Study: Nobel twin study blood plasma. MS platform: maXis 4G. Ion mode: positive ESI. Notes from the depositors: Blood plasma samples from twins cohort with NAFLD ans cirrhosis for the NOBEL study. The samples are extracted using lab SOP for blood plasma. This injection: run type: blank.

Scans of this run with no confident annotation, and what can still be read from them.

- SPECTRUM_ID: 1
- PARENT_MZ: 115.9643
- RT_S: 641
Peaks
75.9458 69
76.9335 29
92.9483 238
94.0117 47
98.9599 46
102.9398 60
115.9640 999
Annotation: Likely inorganic or metal-containing ion. Confidence 0.80.

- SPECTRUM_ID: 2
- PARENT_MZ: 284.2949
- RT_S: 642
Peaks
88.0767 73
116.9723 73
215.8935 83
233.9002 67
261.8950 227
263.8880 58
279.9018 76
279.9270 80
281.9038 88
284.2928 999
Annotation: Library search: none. Formula: undetermined.

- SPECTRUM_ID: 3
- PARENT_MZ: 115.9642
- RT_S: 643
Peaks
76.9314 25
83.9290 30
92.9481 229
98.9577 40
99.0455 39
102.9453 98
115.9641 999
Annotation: Likely inorganic or metal-containing ion. Confidence 0.80.

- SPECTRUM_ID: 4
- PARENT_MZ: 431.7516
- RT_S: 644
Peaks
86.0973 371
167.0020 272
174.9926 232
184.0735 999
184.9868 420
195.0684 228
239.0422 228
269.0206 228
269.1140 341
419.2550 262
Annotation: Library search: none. Formula: undetermined.

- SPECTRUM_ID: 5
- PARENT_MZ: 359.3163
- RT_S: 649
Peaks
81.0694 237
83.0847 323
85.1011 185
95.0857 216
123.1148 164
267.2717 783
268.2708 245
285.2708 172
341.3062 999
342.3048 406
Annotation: Tentatively the lipid MG 18:0 (C21H42O4, [M+H]+). Much of the strong signal is not assigned to this ion.

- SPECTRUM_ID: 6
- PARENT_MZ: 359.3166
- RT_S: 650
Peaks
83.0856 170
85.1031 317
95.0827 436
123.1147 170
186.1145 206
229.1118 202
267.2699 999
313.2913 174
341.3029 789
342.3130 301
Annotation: The ion is C21H43O4+. Much of the strong signal is not assigned to this ion.

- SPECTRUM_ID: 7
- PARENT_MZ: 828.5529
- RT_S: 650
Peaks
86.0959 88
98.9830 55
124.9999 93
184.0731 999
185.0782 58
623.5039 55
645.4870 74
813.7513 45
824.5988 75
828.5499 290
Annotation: C48H79NO8P+; most likely C48H78NO8P as [M+H]+. No structure assigned. Class: Glycerophospholipids. Confidence 0.85.
Assigned peaks: 86.0959 C5H12N+; 124.9999 C2H6O4P+; 184.0731 C5H15NO4P+; 828.5499 C48H79NO8P+ (precursor)

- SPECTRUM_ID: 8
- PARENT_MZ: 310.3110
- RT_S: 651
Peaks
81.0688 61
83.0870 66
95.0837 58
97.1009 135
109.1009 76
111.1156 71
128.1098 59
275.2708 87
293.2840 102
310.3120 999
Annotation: Tentatively the lipid FA 20:1 amide (C20H39NO, [M+H]+).

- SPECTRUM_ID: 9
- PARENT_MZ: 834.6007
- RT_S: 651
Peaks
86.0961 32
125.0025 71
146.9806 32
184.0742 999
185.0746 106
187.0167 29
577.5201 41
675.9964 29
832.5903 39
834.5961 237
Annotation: Tentative composition C46H86NNaO8P+. Class: Glycerophospholipids. This ion alone may not settle the call. Confidence 0.87.
Assigned peaks: 577.5201 C37H69O4+; 834.5961 C46H86NNaO8P+ (precursor)

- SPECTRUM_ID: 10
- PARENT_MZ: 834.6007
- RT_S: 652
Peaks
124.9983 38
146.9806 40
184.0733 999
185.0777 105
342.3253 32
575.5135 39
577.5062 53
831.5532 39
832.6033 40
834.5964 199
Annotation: Probably PC 40:6, C48H84NO8P, as [M+H]+. A better scan would help confirm this. Confidence 0.76.
Assigned peaks: 184.0733 C5H15NO4P+; 834.5964 C48H85NO8P+ (precursor)

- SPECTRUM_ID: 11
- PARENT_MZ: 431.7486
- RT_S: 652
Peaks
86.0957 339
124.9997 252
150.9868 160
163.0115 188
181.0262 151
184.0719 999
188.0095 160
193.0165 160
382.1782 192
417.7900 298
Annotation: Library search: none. Formula: undetermined.

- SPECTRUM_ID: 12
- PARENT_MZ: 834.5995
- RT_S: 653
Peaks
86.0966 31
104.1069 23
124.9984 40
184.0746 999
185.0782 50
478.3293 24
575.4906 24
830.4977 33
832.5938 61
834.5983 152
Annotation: The ion is C48H85NO8P+. A better scan would help confirm this.

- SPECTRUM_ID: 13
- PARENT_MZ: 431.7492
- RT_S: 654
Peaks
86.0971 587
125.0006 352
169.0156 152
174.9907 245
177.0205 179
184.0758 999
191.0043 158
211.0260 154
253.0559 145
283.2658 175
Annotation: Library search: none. Formula: undetermined.

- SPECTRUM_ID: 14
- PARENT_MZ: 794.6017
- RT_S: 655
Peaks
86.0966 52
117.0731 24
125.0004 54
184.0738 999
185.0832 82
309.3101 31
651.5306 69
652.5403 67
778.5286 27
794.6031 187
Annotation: Tentative composition C44H86NNaO7P+. Class: Glycerophospholipids. Confidence 0.57.
Assigned peaks: 86.0966 C5H12N+; 794.6031 C44H86NNaO7P+ (precursor)

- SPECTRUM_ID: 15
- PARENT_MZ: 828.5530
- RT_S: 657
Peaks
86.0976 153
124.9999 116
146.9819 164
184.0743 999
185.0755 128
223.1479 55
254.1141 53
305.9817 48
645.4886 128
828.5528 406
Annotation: Probably PC 40:9, C48H78NO8P, as [M+H]+. Confidence 0.87.
Assigned peaks: 124.9999 C2H6O4P+; 184.0743 C5H15NO4P+; 223.1479 C17H19+; 254.1141 C9H21NO5P+; 828.5528 C48H79NO8P+ (precursor)
